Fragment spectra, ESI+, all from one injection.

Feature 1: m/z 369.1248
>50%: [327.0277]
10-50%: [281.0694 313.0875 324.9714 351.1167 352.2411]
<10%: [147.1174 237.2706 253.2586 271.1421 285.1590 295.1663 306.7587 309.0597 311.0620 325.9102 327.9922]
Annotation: Best ion formula, uncertain: C21H22O4P+. This scan alone may not settle the call. Some main peaks are unassigned, so the spectrum may be mixed. Eluted at 48 s.

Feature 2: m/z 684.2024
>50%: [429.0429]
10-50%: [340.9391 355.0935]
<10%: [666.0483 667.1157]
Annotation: Likely siloxane background ion. This scan alone may not settle the call. Eluted at 29 s.

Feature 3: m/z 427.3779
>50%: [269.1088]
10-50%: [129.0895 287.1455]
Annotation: The ion is C26H51O4+. This scan alone may not settle the call. Some main peaks are unassigned, so the spectrum may be mixed. Eluted at 14 s.

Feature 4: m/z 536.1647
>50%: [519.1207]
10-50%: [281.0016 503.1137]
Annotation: Likely siloxane background ion. This scan alone may not settle the call. Eluted at 23 s.

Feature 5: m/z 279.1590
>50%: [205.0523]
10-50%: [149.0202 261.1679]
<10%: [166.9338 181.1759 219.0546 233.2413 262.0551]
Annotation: The ion is C16H23O4+. This scan alone may not settle the call. Some main peaks are unassigned, so the spectrum may be mixed. Eluted at 18 s.

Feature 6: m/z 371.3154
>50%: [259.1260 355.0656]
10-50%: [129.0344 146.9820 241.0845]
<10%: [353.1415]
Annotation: The ion is C22H43O4+. This scan alone may not settle the call. Some main peaks are unassigned, so the spectrum may be mixed. Eluted at 11 s.

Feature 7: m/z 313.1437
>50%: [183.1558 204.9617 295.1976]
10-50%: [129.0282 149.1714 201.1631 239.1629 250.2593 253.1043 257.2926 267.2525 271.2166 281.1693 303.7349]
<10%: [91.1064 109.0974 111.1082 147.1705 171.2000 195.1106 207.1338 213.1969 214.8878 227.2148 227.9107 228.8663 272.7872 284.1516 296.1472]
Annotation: Best ion formula, uncertain: C19H21O4+. This scan alone may not settle the call. Some main peaks are unassigned, so the spectrum may be mixed. Eluted at 45 s.

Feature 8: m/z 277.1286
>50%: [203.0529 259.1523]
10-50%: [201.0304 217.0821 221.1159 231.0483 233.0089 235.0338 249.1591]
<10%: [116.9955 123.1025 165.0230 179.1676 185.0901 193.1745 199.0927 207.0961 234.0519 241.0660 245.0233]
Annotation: Best ion formula, uncertain: C12H21O7+. This scan alone may not settle the call. Some main peaks are unassigned, so the spectrum may be mixed. Eluted at 59 s.

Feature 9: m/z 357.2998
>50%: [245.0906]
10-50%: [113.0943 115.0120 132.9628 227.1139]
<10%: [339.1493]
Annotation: Best ion formula, uncertain: C21H41O4+. This scan alone may not settle the call. Some main peaks are unassigned, so the spectrum may be mixed. Eluted at 7 s.

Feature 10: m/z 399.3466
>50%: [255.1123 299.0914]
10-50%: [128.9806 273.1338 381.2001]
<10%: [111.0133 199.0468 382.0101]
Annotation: The ion is C24H47O4+. This scan alone may not settle the call. Some main peaks are unassigned, so the spectrum may be mixed. Eluted at 28 s.

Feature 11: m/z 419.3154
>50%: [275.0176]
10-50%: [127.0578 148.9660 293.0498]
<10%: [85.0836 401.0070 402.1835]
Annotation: Best ion formula, uncertain: C26H43O4+. This scan alone may not settle the call. Some main peaks are unassigned, so the spectrum may be mixed. Eluted at 10 s.

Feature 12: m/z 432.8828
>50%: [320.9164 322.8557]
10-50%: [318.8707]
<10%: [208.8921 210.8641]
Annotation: Likely inorganic or metal-containing ion. This scan alone may not settle the call. Eluted at 3 s.

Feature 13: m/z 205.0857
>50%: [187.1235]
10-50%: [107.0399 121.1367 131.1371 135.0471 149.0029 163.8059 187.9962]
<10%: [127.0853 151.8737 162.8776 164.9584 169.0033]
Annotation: Best ion formula, uncertain: C12H13O3+. This scan alone may not settle the call. Some main peaks are unassigned, so the spectrum may be mixed. Eluted at 39 s.

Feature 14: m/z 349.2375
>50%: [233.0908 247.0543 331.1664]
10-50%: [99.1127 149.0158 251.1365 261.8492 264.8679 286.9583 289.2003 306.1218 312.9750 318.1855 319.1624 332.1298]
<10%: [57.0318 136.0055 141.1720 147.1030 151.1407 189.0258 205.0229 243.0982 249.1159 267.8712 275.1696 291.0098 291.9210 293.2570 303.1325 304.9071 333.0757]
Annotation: Best ion formula, uncertain: C21H33O4+. This scan alone may not settle the call. Some main peaks are unassigned, so the spectrum may be mixed. Eluted at 37 s.

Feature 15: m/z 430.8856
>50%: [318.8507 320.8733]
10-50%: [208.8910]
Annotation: Likely inorganic or metal-containing ion. Eluted at 2 s.

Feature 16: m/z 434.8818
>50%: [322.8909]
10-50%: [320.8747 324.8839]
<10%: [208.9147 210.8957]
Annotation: Likely inorganic or metal-containing ion. Eluted at 12 s.

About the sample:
Organism or sample type: Homo sapiens
Instrument: LTQ Orbitrap Velos
Strain: Calu-3
Extract: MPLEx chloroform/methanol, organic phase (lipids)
Treatment: mock infection
Time: 36 h
Method: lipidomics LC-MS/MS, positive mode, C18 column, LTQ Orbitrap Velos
Material: cultured lung cells, lipid extract
Study: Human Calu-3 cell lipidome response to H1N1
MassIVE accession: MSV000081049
